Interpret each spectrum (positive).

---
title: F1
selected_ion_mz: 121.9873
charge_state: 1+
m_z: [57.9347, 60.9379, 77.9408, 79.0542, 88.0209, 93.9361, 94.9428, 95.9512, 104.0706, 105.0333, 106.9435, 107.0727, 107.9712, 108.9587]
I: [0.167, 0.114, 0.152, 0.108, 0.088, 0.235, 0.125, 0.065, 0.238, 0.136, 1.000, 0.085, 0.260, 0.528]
Reads as inorganic or metal-containing ion. Retention time: 12.3 min.

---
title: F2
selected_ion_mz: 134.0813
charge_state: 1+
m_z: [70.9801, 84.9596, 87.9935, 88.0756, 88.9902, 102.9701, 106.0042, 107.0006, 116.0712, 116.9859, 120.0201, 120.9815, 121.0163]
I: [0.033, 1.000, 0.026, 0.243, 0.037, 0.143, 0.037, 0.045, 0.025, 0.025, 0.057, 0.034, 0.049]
Ion formula probably C5H12NO3+. Another ion of the same compound would help confirm this. Much of the strong signal is not assigned to this ion. Retention time: 12.3 min.

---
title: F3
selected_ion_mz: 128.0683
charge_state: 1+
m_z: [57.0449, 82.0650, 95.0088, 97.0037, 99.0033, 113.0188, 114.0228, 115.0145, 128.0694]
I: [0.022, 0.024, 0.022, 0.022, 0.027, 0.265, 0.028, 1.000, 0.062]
The ion is C4H11NNaO2+. Another ion of the same compound would help confirm this. Much of the strong signal is not assigned to this ion. Retention time: 12.3 min.

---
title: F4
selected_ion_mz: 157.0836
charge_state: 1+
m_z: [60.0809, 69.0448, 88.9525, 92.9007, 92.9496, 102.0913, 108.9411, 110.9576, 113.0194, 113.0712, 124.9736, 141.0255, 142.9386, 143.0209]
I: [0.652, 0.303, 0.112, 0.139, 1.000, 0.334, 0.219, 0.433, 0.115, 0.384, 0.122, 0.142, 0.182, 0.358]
No annotation. Retention time: 12.3 min.

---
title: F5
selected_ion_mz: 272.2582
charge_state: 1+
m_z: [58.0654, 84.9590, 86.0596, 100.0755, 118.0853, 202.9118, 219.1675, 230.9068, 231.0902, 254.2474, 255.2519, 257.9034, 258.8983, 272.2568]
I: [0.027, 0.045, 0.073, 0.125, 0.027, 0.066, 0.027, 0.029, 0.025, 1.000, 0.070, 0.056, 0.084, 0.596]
C16H34NO2+; most likely C16H33NO2 as [M+H]+. No structure assigned. A better scan would help confirm this. Retention time: 12.3 min.
Peak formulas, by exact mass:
  272.2568 C16H34NO2+ precursor
  254.2474 C16H32NO+ (H2O lost)
  100.0755 C5H10NO+
  86.0596 C4H8NO+

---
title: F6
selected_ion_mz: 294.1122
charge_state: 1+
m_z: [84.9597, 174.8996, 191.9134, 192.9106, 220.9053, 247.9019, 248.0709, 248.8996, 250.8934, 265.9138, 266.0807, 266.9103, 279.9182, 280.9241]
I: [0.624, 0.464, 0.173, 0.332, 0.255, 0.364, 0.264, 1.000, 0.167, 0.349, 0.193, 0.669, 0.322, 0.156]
Probably not a sample metabolite as such: iron adduct ion, FeC11H26O5+. A better scan would help confirm this. Retention time: 12.3 min.

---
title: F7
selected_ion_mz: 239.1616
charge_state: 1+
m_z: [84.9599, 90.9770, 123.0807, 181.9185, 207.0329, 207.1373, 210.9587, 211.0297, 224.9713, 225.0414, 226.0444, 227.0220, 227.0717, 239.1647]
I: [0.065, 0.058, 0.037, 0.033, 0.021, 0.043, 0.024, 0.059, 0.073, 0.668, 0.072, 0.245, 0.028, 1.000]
Reads as siloxane background ion. Retention time: 12.4 min.

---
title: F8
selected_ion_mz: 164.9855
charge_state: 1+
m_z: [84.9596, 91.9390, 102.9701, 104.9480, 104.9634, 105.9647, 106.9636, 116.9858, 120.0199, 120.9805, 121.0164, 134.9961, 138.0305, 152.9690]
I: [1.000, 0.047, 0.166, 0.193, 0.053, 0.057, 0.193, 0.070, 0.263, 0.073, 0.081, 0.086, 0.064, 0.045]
Reads as inorganic or metal-containing ion. Retention time: 12.4 min.

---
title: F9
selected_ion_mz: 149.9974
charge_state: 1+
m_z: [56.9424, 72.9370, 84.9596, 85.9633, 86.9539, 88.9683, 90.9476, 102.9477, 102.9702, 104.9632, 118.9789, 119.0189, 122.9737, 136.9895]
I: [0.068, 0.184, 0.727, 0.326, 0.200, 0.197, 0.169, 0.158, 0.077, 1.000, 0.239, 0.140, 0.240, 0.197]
Reads as inorganic or metal-containing ion. Retention time: 12.4 min.

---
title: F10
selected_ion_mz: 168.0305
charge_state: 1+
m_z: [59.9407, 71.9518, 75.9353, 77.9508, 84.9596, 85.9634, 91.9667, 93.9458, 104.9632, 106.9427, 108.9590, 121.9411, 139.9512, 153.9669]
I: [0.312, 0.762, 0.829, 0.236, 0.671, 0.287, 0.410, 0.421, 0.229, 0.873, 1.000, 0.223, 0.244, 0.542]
Reads as inorganic or metal-containing ion. Retention time: 12.4 min.

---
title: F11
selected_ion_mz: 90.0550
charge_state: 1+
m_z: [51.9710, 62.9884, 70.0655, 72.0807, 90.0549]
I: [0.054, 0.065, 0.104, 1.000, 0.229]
Ion formula probably C3H8NO2+. Much of the strong signal is not assigned to this ion. Retention time: 12.4 min.

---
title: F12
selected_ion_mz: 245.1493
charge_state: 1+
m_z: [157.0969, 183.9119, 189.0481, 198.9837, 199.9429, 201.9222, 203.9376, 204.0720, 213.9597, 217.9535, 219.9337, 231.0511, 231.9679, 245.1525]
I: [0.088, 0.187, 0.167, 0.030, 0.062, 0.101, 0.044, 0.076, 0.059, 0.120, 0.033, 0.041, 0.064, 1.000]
Unknown. Retention time: 12.4 min.

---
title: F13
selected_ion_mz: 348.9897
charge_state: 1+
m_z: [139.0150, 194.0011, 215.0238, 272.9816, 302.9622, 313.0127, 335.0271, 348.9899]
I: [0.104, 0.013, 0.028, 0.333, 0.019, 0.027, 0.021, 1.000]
Likely Tris(1-chloro-2-propyl)phosphate, CC(CCl)OP(=O)(OC(C)CCl)OC(C)CCl or a close isomer (C9H18Cl3O4P, [M+Na]+). Retention time: 12.4 min.
Peak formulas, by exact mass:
  348.9899 C9H18Cl3NaO4P+ precursor
  313.0127 C9H17Cl2NaO4P+ (HCl lost)
Candidates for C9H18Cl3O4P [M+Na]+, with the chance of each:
  Tris(1-chloro-2-propyl)phosphate, CC(CCl)OP(=O)(OC(C)CCl)OC(C)CCl (47%)
  Tris(3-chloropropyl) phosphate, O=P(OCCCCl)(OCCCCl)OCCCCl (7%)
  bis(1-chloropropan-2-yl) 2-chloropropyl phosphate, CC(Cl)COP(=O)(OC(C)CCl)OC(C)CCl (6%)
  Tris(2-chloropropyl) phosphate, CC(Cl)COP(=O)(OCC(C)Cl)OCC(C)Cl (6%)
  not listed (34%)

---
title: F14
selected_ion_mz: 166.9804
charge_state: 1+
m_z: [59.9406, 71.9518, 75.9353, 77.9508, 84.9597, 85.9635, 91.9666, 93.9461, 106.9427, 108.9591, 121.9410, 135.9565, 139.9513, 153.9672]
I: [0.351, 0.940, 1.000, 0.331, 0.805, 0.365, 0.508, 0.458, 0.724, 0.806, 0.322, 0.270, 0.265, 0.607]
Reads as inorganic or metal-containing ion. Retention time: 12.4 min.

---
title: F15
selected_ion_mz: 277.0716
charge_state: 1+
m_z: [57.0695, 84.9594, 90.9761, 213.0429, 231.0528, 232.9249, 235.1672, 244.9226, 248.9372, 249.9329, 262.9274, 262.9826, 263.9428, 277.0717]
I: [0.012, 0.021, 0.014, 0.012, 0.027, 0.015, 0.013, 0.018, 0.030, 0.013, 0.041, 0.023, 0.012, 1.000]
No confident match or formula. Retention time: 12.4 min.

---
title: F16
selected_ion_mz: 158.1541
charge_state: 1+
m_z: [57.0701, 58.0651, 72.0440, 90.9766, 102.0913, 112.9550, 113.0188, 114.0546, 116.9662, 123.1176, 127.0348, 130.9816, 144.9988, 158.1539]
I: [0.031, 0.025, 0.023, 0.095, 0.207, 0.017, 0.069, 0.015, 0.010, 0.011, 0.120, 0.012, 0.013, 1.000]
Ion formula probably C9H20NO+. Retention time: 12.4 min.
Peak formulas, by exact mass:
  158.1539 C9H20NO+ precursor
  123.1176 C9H15+ (H2O + NH3 lost)
  102.0913 C5H12NO+ (C4H8 lost)
  72.0440 C3H6NO+ (C6H14 lost)
  58.0651 C3H8N+
  57.0701 C4H9+

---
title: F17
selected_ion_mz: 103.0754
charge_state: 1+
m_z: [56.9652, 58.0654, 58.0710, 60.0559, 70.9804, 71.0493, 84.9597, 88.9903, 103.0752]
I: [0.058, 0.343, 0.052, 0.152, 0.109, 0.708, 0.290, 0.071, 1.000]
C5H11O2+; most likely C5H10O2 as [M+H]+. No structure assigned. Retention time: 12.4 min.

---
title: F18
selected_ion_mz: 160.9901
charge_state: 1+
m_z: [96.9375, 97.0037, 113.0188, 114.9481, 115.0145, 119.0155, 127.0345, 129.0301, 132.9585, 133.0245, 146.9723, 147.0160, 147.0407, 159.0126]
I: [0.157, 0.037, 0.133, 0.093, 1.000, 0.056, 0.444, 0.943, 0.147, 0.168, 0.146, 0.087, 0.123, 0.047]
Probably not a sample metabolite as such: magnesium adduct ion, MgC7H5OS+. Retention time: 12.4 min.

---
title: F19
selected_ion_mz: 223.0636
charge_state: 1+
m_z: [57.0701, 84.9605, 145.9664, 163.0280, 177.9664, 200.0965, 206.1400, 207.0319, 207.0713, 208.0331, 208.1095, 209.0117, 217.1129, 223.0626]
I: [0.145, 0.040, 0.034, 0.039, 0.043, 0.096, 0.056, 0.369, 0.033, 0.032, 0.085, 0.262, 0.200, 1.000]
Reads as metal adduct ion. Retention time: 12.4 min.

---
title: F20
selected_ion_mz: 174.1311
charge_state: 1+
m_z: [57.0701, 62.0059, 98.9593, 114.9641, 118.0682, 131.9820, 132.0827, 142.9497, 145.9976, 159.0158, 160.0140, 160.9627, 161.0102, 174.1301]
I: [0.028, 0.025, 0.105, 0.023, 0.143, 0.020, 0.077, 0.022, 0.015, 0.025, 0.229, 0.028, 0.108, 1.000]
Ion formula probably C9H20NS+. This spectrum alone may not be enough to confirm it. Retention time: 12.4 min.

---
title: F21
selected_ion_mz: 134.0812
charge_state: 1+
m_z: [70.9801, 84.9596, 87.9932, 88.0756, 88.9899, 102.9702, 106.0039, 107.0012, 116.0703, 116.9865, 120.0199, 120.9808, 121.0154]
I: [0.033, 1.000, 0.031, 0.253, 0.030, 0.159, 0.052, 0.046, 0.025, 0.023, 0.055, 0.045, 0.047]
Ion formula probably C5H12NO3+. Another ion of the same compound would help confirm this. Much of the strong signal is not assigned to this ion. Retention time: 12.4 min.

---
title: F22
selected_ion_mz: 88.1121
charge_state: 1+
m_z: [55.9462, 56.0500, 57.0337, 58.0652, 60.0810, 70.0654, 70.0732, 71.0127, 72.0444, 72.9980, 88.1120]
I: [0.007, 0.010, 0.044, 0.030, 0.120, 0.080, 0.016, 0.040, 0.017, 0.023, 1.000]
C5H14N+; most likely C5H13N as [M+H]+. No structure assigned. Retention time: 12.4 min.

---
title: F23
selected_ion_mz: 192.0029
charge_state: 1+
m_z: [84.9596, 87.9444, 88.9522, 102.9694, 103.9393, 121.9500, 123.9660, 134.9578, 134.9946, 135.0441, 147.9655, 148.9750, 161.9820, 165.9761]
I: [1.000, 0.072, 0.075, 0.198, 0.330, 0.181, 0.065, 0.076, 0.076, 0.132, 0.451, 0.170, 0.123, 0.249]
Reads as inorganic or metal-containing ion. Retention time: 12.4 min.

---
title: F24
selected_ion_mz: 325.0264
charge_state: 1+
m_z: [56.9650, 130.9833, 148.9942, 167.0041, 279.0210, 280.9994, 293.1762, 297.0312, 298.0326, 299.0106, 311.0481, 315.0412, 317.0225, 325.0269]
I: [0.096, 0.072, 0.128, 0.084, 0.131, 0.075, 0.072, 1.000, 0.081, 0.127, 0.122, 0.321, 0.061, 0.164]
Probably not a sample metabolite as such: calcium adduct ion, CaC9H17O8S+. Retention time: 12.4 min.

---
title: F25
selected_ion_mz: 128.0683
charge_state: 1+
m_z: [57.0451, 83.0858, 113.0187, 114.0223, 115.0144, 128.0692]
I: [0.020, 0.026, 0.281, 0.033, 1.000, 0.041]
The ion is C4H11NNaO2+. Another ion of the same compound would help confirm this. Much of the strong signal is not assigned to this ion. Retention time: 12.4 min.

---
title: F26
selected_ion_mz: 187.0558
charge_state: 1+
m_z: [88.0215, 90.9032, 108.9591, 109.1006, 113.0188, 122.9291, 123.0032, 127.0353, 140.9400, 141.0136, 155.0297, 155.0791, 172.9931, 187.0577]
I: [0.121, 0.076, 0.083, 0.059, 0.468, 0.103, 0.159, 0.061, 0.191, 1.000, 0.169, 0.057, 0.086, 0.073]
Mass differences fit CH4O to 155.0297, C2H6O to 141.0136. Retention time: 12.4 min.

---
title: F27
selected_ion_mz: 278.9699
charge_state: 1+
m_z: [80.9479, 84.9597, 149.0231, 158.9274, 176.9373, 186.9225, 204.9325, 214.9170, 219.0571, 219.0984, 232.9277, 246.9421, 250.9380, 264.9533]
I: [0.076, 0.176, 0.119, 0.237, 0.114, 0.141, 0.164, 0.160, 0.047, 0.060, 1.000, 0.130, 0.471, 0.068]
Reads as inorganic or metal-containing ion. Retention time: 12.4 min.

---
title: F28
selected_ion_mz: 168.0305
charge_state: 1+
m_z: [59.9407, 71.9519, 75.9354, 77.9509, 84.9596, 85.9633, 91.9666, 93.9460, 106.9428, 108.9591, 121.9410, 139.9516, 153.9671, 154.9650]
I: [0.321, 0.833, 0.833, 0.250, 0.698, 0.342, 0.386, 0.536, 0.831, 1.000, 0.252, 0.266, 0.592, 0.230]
Reads as inorganic or metal-containing ion. Retention time: 12.4 min.

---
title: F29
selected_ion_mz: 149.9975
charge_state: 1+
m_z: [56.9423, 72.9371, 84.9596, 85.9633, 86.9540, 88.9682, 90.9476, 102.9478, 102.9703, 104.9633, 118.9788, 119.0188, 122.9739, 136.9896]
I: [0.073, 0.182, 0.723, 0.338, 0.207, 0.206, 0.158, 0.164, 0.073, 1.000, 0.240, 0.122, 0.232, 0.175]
Reads as inorganic or metal-containing ion. Retention time: 12.4 min.

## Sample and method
Species: Mus musculus
Mass spectrometer: Q Exactive HF
Material: pancreatic islets
Dataset: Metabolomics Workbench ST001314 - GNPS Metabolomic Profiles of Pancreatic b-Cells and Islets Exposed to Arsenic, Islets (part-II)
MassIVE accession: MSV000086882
